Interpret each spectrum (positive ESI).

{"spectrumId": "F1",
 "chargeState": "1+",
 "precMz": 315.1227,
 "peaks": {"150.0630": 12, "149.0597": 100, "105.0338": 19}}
Likely Diethylene glycol dibenzoate, O=C(OCCOCCOC(=O)c1ccccc1)c1ccccc1 or a close isomer (C18H18O5, [M+H]+). Confidence 0.89. Eluted at 355 s.
Assigned peaks: 105.0338 C7H5O+; 149.0597 C9H9O2+
Chance of each structure for C18H18O5 [M+H]+: Diethylene glycol dibenzoate, O=C(OCCOCCOC(=O)c1ccccc1)c1ccccc1 (42%); none of these (58%)

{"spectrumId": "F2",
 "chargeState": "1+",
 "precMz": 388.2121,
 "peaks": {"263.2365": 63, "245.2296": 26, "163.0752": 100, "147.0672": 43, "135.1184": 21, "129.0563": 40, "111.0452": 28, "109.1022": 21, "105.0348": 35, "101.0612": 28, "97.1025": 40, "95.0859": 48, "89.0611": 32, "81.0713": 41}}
Best ion formula, uncertain: C22H30NO5+. This scan alone may not settle the call. Eluted at 363 s.

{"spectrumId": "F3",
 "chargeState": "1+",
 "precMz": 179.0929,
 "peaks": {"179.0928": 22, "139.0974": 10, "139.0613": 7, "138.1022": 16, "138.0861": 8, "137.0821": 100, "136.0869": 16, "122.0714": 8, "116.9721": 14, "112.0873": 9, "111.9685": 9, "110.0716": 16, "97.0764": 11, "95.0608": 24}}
Likely formula C8H10N4O ([M+H]+, ion C8H11N4O+). Confidence 0.83. Eluted at 367 s.
Assigned peaks: 95.0608 C5H7N2+ loss of C3H4N2O; 97.0764 C5H9N2+ loss of C3H2N2O; 110.0716 C5H8N3+ loss of C3H3NO; 112.0873 C5H10N3+ loss of C3HNO; 122.0714 C6H8N3+ loss of C2H3NO; 136.0869 C7H10N3+ loss of HNCO; 137.0821 C6H9N4+ loss of C2H2O; 139.0613 C5H7N4O+ loss of C3H4; 179.0928 C8H11N4O+ precursor

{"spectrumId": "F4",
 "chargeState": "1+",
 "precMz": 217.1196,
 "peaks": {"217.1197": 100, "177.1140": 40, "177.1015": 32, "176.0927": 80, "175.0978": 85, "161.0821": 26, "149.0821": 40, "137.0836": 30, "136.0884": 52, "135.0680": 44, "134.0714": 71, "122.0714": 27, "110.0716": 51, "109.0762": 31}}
Best ion formula, uncertain: C10H13N6+. This scan alone may not settle the call. Confidence 0.72. Eluted at 373 s.
Assigned peaks: 109.0762 C6H9N2+; 110.0716 C5H8N3+; 122.0714 C6H8N3+ loss of C4H5N3; 134.0714 C7H8N3+ loss of C3H5N3; 149.0821 C7H9N4+ loss of C3H4N2; 161.0821 C8H9N4+ loss of C2H4N2; 175.0978 C9H11N4+ loss of CH2N2; 176.0927 C8H10N5+ loss of C2H3N; 177.1015 C8H11N5+•; 217.1197 C10H13N6+ precursor

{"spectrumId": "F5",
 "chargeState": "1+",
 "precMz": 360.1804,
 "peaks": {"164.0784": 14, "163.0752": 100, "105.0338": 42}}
Tentatively Di(propylene glycol) dibenzoate, CC(COCC(C)OC(=O)c1ccccc1)OC(=O)c1ccccc1 (C20H22O5, [M+NH4]+). Class: Benzene and substituted derivatives. Confidence 0.63. Eluted at 357 s.
Assigned peaks: 105.0338 C7H5O+; 163.0752 C10H11O2+
Chance of each structure for C20H22O5 [M+NH4]+: Di(propylene glycol) dibenzoate, CC(COCC(C)OC(=O)c1ccccc1)OC(=O)c1ccccc1 (63%); 2-(2-benzoyloxypropoxy)propyl benzoate, CC(COC(=O)c1ccccc1)OCC(C)OC(=O)c1ccccc1 (14%); 2-(1-benzoyloxypropan-2-yloxy)propyl benzoate, CC(COC(=O)c1ccccc1)OC(C)COC(=O)c1ccccc1 (6%); 3-(3-benzoyloxypropoxy)propyl benzoate, O=C(OCCCOCCCOC(=O)c1ccccc1)c1ccccc1 (4%); none of these (13%)

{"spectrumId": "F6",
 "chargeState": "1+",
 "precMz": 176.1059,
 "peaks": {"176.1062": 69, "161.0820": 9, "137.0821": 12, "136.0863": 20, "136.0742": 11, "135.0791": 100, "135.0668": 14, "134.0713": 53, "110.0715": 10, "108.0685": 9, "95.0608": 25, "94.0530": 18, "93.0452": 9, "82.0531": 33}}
Fragments with one fitting formula: 161.0820 C8H9N4+, 137.0821 C6H9N4+, 134.0713 C7H8N3+, 110.0715 C5H8N3+. No formula scored well. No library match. Eluted at 354 s.

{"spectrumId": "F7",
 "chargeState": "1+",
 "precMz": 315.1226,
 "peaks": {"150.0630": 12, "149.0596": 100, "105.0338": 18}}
Likely Diethylene glycol dibenzoate, O=C(OCCOCCOC(=O)c1ccccc1)c1ccccc1 or a close isomer (C18H18O5, [M+H]+). Confidence 0.89. Eluted at 360 s.
Assigned peaks: 105.0338 C7H5O+; 149.0596 C9H9O2+
Chance of each structure for C18H18O5 [M+H]+: Diethylene glycol dibenzoate, O=C(OCCOCCOC(=O)c1ccccc1)c1ccccc1 (42%); none of these (58%)

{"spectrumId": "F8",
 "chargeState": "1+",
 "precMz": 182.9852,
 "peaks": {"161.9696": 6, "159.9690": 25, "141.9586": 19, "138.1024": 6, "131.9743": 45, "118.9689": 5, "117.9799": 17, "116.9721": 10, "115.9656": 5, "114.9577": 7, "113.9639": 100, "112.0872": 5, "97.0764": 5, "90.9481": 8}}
Likely inorganic or metal-containing ion. Confidence 0.80. Eluted at 360 s.

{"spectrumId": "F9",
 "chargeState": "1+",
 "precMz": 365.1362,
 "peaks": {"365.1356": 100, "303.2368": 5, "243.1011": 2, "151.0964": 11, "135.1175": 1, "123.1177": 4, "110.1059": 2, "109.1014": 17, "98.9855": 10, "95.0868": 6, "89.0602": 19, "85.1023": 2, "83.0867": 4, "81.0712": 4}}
Best ion formula, uncertain: C20H22NaO5+. Confidence 0.51. Eluted at 355 s.
Assigned peaks: 109.1014 C8H13+; 123.1177 C9H15+; 135.1175 C10H15+; 151.0964 C6H15O4+; 243.1011 C15H15O3+; 365.1356 C20H22NaO5+ precursor

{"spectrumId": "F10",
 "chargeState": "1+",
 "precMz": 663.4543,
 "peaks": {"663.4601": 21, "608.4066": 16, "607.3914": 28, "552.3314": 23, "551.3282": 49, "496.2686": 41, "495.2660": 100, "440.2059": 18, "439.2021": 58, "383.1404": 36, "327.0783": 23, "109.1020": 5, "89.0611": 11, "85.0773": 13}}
[M+H]+ of C42H63O4P, probably Tris(2,4-di-tert-butylphenyl)phosphate, CC(C)(C)c1ccc(OP(=O)(Oc2ccc(C(C)(C)C)cc2C(C)(C)C)Oc2ccc(C(C)(C)C)cc2C(C)(C)C)c(C(C)(C)C)c1. Class: Organic phosphoric acids and derivatives. Confidence 0.81. Eluted at 369 s.
Assigned peaks: 109.1020 C8H13+; 327.0783 C18H16O4P+; 383.1404 C22H24O4P+; 439.2021 C26H32O4P+; 495.2660 C30H40O4P+; 551.3282 C34H48O4P+; 607.3914 C38H56O4P+ loss of C4H8; 663.4601 C42H64O4P+ precursor
Chance of each structure for C42H63O4P [M+H]+: Tris(2,4-di-tert-butylphenyl)phosphate, CC(C)(C)c1ccc(OP(=O)(Oc2ccc(C(C)(C)C)cc2C(C)(C)C)Oc2ccc(C(C)(C)C)cc2C(C)(C)C)c(C(C)(C)C)c1 (81%); none of these (19%)

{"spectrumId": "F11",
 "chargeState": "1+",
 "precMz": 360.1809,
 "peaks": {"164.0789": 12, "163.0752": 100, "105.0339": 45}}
Tentatively Di(propylene glycol) dibenzoate, CC(COCC(C)OC(=O)c1ccccc1)OC(=O)c1ccccc1 (C20H22O5, [M+NH4]+). Class: Benzene and substituted derivatives. Confidence 0.63. Eluted at 369 s.
Assigned peaks: 105.0339 C7H5O+; 163.0752 C10H11O2+
Chance of each structure for C20H22O5 [M+NH4]+: Di(propylene glycol) dibenzoate, CC(COCC(C)OC(=O)c1ccccc1)OC(=O)c1ccccc1 (63%); 2-(2-benzoyloxypropoxy)propyl benzoate, CC(COC(=O)c1ccccc1)OCC(C)OC(=O)c1ccccc1 (14%); 2-(1-benzoyloxypropan-2-yloxy)propyl benzoate, CC(COC(=O)c1ccccc1)OC(C)COC(=O)c1ccccc1 (6%); 3-(3-benzoyloxypropoxy)propyl benzoate, O=C(OCCCOCCCOC(=O)c1ccccc1)c1ccccc1 (4%); none of these (13%)

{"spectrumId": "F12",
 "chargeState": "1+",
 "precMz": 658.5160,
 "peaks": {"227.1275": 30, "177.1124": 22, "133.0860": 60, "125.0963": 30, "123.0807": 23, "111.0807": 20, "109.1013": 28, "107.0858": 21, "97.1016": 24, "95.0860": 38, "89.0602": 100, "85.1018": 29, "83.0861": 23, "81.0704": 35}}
Fragments with one fitting formula: 111.0807 C7H11O+, 109.1013 C8H13+, 107.0858 C8H11+, 97.1016 C7H13+, 95.0860 C7H11+, 89.0602 C4H9O2+, 83.0861 C6H11+, 81.0704 C6H9+. Commonly read as 89.0602 (polyethylene glycol unit), though other structures fit. No formula scored well. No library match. Eluted at 351 s.

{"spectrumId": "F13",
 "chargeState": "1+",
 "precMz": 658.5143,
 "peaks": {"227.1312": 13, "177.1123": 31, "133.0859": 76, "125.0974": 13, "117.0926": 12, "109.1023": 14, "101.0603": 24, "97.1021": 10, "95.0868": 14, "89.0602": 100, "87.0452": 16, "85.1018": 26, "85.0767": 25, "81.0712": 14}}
Fragments with one fitting formula: 101.0603 C5H9O2+, 89.0602 C4H9O2+, 85.1018 C6H13+. Commonly read as 89.0602 (polyethylene glycol unit), though other structures fit. No formula scored well. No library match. Eluted at 366 s.

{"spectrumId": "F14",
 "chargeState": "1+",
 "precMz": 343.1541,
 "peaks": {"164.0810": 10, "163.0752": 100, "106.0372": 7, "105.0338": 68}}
Tentatively Di(propylene glycol) dibenzoate, CC(COCC(C)OC(=O)c1ccccc1)OC(=O)c1ccccc1 (C20H22O5, [M+H]+). Class: Benzene and substituted derivatives. Confidence 0.61. Eluted at 371 s.
Assigned peaks: 105.0338 C7H5O+; 163.0752 C10H11O2+
Chance of each structure for C20H22O5 [M+H]+: Di(propylene glycol) dibenzoate, CC(COCC(C)OC(=O)c1ccccc1)OC(=O)c1ccccc1 (61%); 2-(2-benzoyloxypropoxy)propyl benzoate, CC(COC(=O)c1ccccc1)OCC(C)OC(=O)c1ccccc1 (11%); 3-(3-benzoyloxypropoxy)propyl benzoate, O=C(OCCCOCCCOC(=O)c1ccccc1)c1ccccc1 (10%); 2-(1-benzoyloxypropan-2-yloxy)propyl benzoate, CC(COC(=O)c1ccccc1)OC(C)COC(=O)c1ccccc1 (9%); none of these (9%)

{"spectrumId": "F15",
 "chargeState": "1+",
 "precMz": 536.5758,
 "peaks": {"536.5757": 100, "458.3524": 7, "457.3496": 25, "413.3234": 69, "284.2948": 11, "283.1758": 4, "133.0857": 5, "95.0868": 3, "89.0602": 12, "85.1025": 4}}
Best ion formula, uncertain: C36H74NO+. Eluted at 359 s.

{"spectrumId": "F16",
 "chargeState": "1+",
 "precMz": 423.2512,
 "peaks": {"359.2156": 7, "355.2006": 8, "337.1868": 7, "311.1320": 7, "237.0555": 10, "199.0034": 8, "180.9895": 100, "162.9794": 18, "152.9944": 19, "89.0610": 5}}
Best ion formula, uncertain: C20H40O7P+. Confidence 0.62. Eluted at 370 s.
Assigned peaks: 152.9944 C3H6O5P+; 162.9794 C4H4O5P+; 180.9895 C4H6O6P+
Chance of each structure for C20H39O7P [M+H]+: dibutyl 2-dibutoxyphosphorylbutanedioate, CCCCOC(=O)CC(C(=O)OCCCC)P(=O)(OCCCC)OCCCC (36%); none of these (64%)

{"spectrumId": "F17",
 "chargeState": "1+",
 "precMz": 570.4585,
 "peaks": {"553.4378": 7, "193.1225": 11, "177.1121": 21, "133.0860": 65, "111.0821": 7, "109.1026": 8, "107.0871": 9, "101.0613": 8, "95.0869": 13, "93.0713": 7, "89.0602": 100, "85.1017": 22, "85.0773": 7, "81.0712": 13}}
Likely formula C29H60O9 ([M+NH4]+, ion C29H64NO9+). This scan alone may not settle the call. Confidence 0.78. Eluted at 353 s.
Assigned peaks: 85.1017 C6H13+; 89.0602 C4H9O2+; 177.1121 C8H17O4+; 193.1225 C12H17O2+
Chance of each structure for C29H60O9 [M+NH4]+: CCCCCCCCCCCCCOCCOCCOCCOCCOCCOCCOCCOCCO (14%); none of these (86%)

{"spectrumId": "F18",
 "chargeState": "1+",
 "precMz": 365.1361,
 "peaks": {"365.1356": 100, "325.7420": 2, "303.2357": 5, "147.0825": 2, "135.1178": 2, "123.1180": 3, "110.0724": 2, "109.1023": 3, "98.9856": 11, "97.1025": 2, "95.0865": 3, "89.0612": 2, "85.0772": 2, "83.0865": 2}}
Composition C20H22NaO5+; not identified further. Another ion of the same compound would help confirm this. Eluted at 367 s.

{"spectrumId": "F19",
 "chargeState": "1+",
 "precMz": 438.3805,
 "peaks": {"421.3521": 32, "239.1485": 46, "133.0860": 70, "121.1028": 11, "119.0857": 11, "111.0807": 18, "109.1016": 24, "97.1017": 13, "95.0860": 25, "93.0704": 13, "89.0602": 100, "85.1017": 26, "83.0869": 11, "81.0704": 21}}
Fragments with one fitting formula: 119.0857 C9H11+, 111.0807 C7H11O+, 109.1016 C8H13+, 97.1017 C7H13+, 95.0860 C7H11+, 93.0704 C7H9+, 89.0602 C4H9O2+, 85.1017 C6H13+, 81.0704 C6H9+. Commonly read as 89.0602 (polyethylene glycol unit), though other structures fit. No formula scored well. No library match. Eluted at 351 s.

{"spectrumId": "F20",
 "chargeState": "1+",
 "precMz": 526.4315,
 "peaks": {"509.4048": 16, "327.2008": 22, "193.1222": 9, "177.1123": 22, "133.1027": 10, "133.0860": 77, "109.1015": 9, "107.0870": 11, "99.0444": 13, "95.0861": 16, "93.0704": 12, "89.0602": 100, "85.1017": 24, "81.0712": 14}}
Likely formula C27H56O8 ([M+NH4]+, ion C27H60NO8+). Class: Organooxygen compounds. This scan alone may not settle the call. Confidence 0.88. Eluted at 349 s.
Assigned peaks: 85.1017 C6H13+; 93.0704 C7H9+; 95.0861 C7H11+; 99.0444 C5H7O2+; 109.1015 C8H13+; 193.1222 C12H17O2+; 327.2008 C14H31O8+; 509.4048 C27H57O8+ loss of NH3
Chance of each structure for C27H56O8 [M+NH4]+: CCCCCCCCCCCCCOCCOCCOCCOCCOCCOCCOCCO (30%); CC(C)CCCCCCCCCCOCCOCCOCCOCCOCCOCCOCCO (13%); none of these (57%)

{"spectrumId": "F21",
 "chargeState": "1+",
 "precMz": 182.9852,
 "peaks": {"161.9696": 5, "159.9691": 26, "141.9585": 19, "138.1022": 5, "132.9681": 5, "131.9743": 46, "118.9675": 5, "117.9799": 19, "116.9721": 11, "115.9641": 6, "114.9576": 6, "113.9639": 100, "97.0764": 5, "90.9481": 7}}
Likely inorganic or metal-containing ion. Confidence 0.80. Eluted at 371 s.

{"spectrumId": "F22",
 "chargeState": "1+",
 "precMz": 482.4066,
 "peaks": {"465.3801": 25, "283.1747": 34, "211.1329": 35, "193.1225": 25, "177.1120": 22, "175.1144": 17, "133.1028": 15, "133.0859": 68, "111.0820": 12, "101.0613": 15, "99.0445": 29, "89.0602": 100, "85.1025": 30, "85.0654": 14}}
Losses from the precursor: NH3 to 465.3801. Fragments with one fitting formula: 99.0445 C5H7O2+, 89.0602 C4H9O2+, 85.0654 C5H9O+. Commonly read as 89.0602 (polyethylene glycol unit), though other structures fit. No formula scored well. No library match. Eluted at 363 s.

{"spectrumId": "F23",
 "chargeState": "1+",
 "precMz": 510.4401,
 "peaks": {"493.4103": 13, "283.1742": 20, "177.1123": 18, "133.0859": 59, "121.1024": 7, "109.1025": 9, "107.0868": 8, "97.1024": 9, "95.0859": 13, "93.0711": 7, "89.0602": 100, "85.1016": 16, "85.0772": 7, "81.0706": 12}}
Fragments with one fitting formula: 95.0859 C7H11+, 89.0602 C4H9O2+, 85.1016 C6H13+. Commonly read as 89.0602 (polyethylene glycol unit), though other structures fit. No formula scored well. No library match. Eluted at 354 s.

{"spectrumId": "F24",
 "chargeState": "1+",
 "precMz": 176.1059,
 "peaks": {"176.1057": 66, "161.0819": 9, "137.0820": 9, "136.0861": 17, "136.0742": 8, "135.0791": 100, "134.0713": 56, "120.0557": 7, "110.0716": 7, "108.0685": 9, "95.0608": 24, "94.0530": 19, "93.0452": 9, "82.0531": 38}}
Fragments with one fitting formula: 161.0819 C8H9N4+, 137.0820 C6H9N4+, 134.0713 C7H8N3+, 120.0557 C6H6N3+, 110.0716 C5H8N3+. No formula scored well. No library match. Eluted at 370 s.

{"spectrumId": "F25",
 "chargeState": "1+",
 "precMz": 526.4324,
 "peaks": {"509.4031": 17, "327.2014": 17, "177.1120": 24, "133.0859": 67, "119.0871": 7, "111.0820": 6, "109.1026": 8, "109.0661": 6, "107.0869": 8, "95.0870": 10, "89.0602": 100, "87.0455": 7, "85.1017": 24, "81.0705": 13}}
Likely formula C27H56O8 ([M+NH4]+, ion C27H60NO8+). Class: Organooxygen compounds. Confidence 0.89. Eluted at 355 s.
Assigned peaks: 81.0705 C6H9+; 85.1017 C6H13+; 327.2014 C14H31O8+; 509.4031 C27H57O8+ loss of NH3
Chance of each structure for C27H56O8 [M+NH4]+: CCCCCCCCCCCCCOCCOCCOCCOCCOCCOCCOCCO (19%); CCCCCCCCCCCC(C)OCCOCCOCCOCCOCCOCCOCCO (in silico) (10%); none of these (71%)

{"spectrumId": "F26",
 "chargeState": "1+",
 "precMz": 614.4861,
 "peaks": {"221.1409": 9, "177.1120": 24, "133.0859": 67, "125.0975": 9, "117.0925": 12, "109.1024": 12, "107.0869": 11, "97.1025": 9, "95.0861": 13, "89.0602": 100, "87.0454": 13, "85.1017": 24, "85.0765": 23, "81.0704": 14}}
Fragments with one fitting formula: 89.0602 C4H9O2+, 85.1017 C6H13+, 85.0765 C4H9N2+, 81.0704 C6H9+. Commonly read as 89.0602 (polyethylene glycol unit), though other structures fit. No formula scored well. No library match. Eluted at 356 s.

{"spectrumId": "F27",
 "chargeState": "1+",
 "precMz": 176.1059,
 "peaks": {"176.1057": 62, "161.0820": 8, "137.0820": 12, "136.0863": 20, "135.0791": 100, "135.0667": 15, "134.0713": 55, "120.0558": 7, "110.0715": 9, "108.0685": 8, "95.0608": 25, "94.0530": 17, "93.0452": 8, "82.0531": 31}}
Fragments with one fitting formula: 161.0820 C8H9N4+, 137.0820 C6H9N4+, 134.0713 C7H8N3+, 120.0558 C6H6N3+, 110.0715 C5H8N3+. No formula scored well. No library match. Eluted at 364 s.

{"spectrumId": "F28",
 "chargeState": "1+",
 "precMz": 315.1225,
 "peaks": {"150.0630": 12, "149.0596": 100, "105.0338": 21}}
Likely Diethylene glycol dibenzoate, O=C(OCCOCCOC(=O)c1ccccc1)c1ccccc1 or a close isomer (C18H18O5, [M+H]+). Confidence 0.89. Eluted at 368 s.
Assigned peaks: 105.0338 C7H5O+; 149.0596 C9H9O2+
Chance of each structure for C18H18O5 [M+H]+: Diethylene glycol dibenzoate, O=C(OCCOCCOC(=O)c1ccccc1)c1ccccc1 (42%); none of these (58%)

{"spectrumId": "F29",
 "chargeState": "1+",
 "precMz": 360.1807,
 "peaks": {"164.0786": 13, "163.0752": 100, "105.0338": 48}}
Likely formula C20H22O5 ([M+NH4]+, ion C20H26NO5+). Class: Benzene and substituted derivatives. This scan alone may not settle the call. Confidence 0.87. Eluted at 363 s.
Assigned peaks: 105.0338 C7H5O+; 163.0752 C10H11O2+
Chance of each structure for C20H22O5 [M+NH4]+: Di(propylene glycol) dibenzoate, CC(COCC(C)OC(=O)c1ccccc1)OC(=O)c1ccccc1 (27%); 2-(2-benzoyloxypropoxy)propyl benzoate, CC(COC(=O)c1ccccc1)OCC(C)OC(=O)c1ccccc1 (11%); 3-(3-benzoyloxypropoxy)propyl benzoate, O=C(OCCCOCCCOC(=O)c1ccccc1)c1ccccc1 (7%); 2-(1-benzoyloxypropan-2-yloxy)propyl benzoate, CC(COC(=O)c1ccccc1)OC(C)COC(=O)c1ccccc1 (6%); none of these (49%)

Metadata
Species named by the depositors: Bike
Acquired on: Q Exactive
Preparation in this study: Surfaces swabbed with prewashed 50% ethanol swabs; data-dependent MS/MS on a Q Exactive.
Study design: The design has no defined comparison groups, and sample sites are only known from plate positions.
Setting: bike and helmet surfaces
Extract: 50% ethanol swab
Material: swab of bike, helmet or lock surface
Title: Wide MS Course Human Habitat Group 1
Accession: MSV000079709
